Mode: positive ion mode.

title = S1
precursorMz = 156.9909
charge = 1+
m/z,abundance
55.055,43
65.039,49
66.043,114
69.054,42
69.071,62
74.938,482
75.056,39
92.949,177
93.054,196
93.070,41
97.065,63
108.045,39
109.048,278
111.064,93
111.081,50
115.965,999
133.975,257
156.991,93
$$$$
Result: Reads as inorganic or metal-containing ion. (p = 0.80). Retention time: 2.4 min.

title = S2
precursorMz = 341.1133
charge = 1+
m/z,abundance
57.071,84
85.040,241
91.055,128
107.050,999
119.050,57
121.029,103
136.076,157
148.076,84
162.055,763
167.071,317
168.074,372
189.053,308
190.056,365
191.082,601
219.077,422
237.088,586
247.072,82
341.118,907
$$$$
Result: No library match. Tentative formulas, best first: C18H17N2O5+, score 0.87. Top candidate: [M+H]+ of C18H16N2O5. Fragments with one fitting formula: 107.050 C7H7O+, 91.055 C7H7+, 85.040 C3H5N2O+. Retention time: 2.4 min.

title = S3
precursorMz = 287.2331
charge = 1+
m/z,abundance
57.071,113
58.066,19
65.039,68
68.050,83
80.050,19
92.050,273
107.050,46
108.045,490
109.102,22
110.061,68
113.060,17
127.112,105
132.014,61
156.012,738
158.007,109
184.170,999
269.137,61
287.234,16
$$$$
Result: Tentatively carboxymethyl-dimethyl-[3-(octanoylamino)propyl]azanium, CCCCCCCC(=O)NCCC[N+](C)(C)CC(=O)[O-] (C15H30N2O3, [M+H]+). (p = 0.61). Retention time: 2.4 min.
Structure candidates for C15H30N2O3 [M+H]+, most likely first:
  carboxymethyl-dimethyl-[3-(octanoylamino)propyl]azanium, CCCCCCCC(=O)NCCC[N+](C)(C)CC(=O)[O-] 61%
  other 39%

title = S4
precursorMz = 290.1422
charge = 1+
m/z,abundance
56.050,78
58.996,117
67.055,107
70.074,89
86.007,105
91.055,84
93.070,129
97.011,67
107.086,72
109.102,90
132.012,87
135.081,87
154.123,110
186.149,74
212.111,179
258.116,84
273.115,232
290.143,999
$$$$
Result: Likely formula C13H23NO4S ([M+H]+, ion C13H24NO4S+). Likely class: Carboxylic acids and derivatives. (p = 0.98). Retention time: 2.5 min.
Structure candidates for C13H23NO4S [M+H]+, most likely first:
  COC(=O)CCCCCCCC1NC(C(=O)O)CS1 (in silico) 19%
  other 81%

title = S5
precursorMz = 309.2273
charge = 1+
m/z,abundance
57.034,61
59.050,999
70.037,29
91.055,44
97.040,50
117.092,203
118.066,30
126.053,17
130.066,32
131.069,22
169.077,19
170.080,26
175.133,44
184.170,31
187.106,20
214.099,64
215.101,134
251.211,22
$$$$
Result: Likely formula C15H32O6 ([M+H]+, ion C15H33O6+). A better scan would help confirm this. (p = 0.84). Retention time: 2.5 min.
Structure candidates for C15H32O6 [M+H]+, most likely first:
  PPG (5), CC(O)COC(C)COC(C)COC(C)COC(C)CO 30%
  CC(O)COC(C)COCC(C)OCC(C)OCC(C)O 19%
  CC(O)COCC(C)OC(C)COCC(C)OC(C)CO 4%
  other 47%

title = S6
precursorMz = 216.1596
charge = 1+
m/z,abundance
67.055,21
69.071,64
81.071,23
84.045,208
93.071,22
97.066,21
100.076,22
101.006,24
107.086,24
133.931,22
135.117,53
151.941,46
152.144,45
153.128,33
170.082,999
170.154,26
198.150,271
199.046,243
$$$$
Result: Likely formula C11H21NO3 ([M+H]+, ion C11H22NO3+). Much of the strong signal is not assigned to this ion. Retention time: 2.5 min.

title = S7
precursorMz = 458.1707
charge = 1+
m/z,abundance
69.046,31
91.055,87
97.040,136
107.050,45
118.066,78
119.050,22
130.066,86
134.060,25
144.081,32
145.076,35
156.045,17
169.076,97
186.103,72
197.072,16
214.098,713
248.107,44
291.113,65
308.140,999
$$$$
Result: Ion formula probably C26H24N3O5+. (p = 0.64). Retention time: 2.5 min.

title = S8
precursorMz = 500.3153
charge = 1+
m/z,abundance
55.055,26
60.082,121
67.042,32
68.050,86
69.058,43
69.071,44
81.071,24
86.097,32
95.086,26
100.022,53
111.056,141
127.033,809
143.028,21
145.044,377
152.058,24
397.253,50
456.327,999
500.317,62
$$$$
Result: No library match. Tentative formulas, best first: C25H46N3O5S+, score 0.37. Fragments with one fitting formula: 111.056 C5H7N2O+, 68.050 C4H6N+, 60.082 C3H10N+. Retention time: 2.5 min.

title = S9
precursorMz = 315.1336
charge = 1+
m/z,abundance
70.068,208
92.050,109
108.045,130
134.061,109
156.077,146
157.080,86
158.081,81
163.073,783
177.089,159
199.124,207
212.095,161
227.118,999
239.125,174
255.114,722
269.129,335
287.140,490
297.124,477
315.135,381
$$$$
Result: Tentatively C=CC1=C(C)C(=O)NC1=Cc1[nH]c(C=O)c(CCC(=O)O)c1C or a related isomer (C17H18N2O4, [M+H]+). Likely class: Tetrapyrroles and derivatives. (p = 0.51). Retention time: 2.5 min.
Structure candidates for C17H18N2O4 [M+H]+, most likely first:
  C=CC1=C(C)C(=O)NC1=Cc1[nH]c(C=O)c(CCC(=O)O)c1C 41%
  C=CC1=C(C)C(=Cc2[nH]c(C=O)c(CCC(=O)O)c2C)NC1=O 23%
  other 36%

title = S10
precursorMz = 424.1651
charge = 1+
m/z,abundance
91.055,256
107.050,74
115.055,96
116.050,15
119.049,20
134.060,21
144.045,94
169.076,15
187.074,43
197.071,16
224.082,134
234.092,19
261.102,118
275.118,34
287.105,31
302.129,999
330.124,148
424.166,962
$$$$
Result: Composition C26H22N3O3+; not identified further. Retention time: 2.5 min.

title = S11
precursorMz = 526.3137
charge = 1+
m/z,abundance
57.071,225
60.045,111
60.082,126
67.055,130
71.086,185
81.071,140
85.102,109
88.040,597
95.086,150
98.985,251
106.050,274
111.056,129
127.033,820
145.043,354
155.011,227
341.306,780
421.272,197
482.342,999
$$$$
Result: Composition C24H49NO9P+; not identified further. (p = 0.99). Retention time: 2.5 min.

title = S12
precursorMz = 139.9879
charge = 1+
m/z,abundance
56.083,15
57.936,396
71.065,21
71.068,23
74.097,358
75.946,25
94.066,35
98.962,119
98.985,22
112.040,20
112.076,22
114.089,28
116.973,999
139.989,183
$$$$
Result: Reads as inorganic or metal-containing ion. (p = 0.80). Retention time: 2.6 min.

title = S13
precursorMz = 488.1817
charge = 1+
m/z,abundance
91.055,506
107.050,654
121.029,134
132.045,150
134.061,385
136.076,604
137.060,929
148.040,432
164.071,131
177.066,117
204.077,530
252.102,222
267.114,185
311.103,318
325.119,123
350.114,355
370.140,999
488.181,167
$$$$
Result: Likely formula C27H25N3O6 ([M+H]+, ion C27H26N3O6+). A better scan would help confirm this. (p = 0.91). Retention time: 2.6 min.

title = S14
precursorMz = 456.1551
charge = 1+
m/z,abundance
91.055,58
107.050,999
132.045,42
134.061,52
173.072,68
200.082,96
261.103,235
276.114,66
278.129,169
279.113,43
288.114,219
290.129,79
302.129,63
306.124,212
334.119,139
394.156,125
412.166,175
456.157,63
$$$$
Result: Likely formula C26H21N3O5 ([M+H]+, ion C26H22N3O5+). (p = 0.89). Retention time: 2.6 min.
Structure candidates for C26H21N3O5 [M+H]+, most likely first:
  c2-hydroperoxy-coelenterazine, O=C1N2C=C(c3ccc(O)cc3)N=C(Cc3ccccc3)C2=NC1(Cc1ccc(O)cc1)OO 27%
  coelenterazine dioxetanone, O=C1OOC1(Cc1ccc(O)cc1)Nc1ncc(-c2ccc(O)cc2)nc1Cc1ccccc1 25%
  other 48%

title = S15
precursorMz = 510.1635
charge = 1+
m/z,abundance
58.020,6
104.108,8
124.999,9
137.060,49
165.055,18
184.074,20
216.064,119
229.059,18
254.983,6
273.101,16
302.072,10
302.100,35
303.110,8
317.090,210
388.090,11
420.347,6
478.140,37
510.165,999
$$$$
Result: Likely formula C27H25N3O6 ([M+Na]+, ion C27H25N3NaO6+). (p = 0.76). Retention time: 2.6 min.

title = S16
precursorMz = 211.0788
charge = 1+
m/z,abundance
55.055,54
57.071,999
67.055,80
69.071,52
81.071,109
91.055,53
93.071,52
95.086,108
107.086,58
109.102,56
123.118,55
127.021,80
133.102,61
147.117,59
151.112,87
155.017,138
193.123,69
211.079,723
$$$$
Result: Ion formula probably C11H15O2S+. (p = 0.51). Retention time: 2.6 min.

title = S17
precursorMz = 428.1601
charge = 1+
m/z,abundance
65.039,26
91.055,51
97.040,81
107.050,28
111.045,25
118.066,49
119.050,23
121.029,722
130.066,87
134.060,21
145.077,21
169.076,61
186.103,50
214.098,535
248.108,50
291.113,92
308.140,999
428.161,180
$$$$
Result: Likely formula C25H21N3O4 ([M+H]+, ion C25H22N3O4+). (p = 0.82). Retention time: 2.6 min.

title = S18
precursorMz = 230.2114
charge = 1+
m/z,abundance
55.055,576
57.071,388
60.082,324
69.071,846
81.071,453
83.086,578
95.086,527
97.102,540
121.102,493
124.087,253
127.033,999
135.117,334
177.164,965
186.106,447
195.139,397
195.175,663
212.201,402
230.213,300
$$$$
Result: Likely formula C13H27NO2 ([M+H]+, ion C13H28NO2+). (p = 0.79). Retention time: 2.6 min.
Structure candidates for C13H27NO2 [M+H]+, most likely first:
  NC(=O)CCCCCCCCCCCCO (in silico) 7%
  13-amino-tridecanoic acid, NCCCCCCCCCCCCC(=O)O 5%
  12-aminotridecanoic acid, CC(N)CCCCCCCCCCC(=O)O 5%
  other 83%

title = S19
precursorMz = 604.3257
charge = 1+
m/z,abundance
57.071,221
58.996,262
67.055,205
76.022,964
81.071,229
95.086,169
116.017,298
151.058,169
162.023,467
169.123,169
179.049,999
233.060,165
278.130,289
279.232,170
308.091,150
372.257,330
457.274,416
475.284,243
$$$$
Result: Likely formula C28H49N3O9S ([M+H]+, ion C28H50N3O9S+). (p = 0.79). Retention time: 2.7 min.

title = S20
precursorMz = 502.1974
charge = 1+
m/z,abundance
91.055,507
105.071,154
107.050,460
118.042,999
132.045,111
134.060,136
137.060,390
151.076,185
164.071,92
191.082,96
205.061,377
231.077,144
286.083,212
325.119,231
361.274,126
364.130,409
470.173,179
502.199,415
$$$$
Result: Ion formula probably C28H28N3O6+. (p = 0.69). Retention time: 2.7 min.

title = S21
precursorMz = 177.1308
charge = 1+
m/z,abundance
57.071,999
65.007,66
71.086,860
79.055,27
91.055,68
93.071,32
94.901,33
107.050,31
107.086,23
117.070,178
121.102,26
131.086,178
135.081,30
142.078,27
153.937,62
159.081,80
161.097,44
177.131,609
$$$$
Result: Likely formula C9H20OS ([M+H]+, ion C9H21OS+). (p = 0.90). Retention time: 2.7 min.

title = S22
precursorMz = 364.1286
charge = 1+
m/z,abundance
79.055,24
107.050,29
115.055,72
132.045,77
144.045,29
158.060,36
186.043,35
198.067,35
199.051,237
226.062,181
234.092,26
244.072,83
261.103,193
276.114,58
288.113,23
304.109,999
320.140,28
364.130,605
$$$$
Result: Likely formula C20H17N3O4 ([M+H]+, ion C20H18N3O4+). A better scan would help confirm this. (p = 0.72). Retention time: 2.7 min.

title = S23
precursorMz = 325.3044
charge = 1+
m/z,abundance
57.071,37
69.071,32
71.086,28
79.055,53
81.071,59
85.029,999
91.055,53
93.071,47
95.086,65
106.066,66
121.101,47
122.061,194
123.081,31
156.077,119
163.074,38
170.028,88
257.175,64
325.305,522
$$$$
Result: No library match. No formula scored well. Fragments with one fitting formula: 122.061 C7H8NO+, 106.066 C7H8N+, 85.029 C4H5O2+. Retention time: 2.7 min.

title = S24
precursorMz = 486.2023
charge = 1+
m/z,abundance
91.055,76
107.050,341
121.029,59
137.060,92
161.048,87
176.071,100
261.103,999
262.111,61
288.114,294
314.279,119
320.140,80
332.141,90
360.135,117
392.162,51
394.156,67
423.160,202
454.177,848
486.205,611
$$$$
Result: Ion formula probably C28H28N3O5+. (p = 0.69). Retention time: 2.7 min.
Structure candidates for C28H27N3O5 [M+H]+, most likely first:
  COC(c1ccc(O)cc1)C1(OC)N=C2C(Cc3ccccc3)=NC(c3ccc(O)cc3)=CN2C1O (in silico) 14%
  other 86%

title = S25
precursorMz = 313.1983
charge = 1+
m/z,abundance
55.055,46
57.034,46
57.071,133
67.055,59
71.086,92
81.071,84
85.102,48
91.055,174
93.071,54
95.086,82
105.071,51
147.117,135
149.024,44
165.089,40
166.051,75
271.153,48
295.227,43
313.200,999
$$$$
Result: Likely formula C15H30O5 ([M+Na]+, ion C15H30NaO5+). This ion alone may not settle the call. (p = 0.76). Retention time: 2.7 min.

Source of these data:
Sample origin: Mus musculus
Mass spectrometer: Q Exactive Plus
Study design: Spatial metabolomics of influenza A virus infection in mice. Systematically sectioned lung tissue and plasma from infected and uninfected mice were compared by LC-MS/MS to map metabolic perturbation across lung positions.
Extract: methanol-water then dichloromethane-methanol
Health: healthy
Material: lung tissue
Method: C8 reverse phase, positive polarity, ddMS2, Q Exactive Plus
Latitude and longitude as deposited: 35.19 N, 97.44 W
Treatment: uninfected control
Title: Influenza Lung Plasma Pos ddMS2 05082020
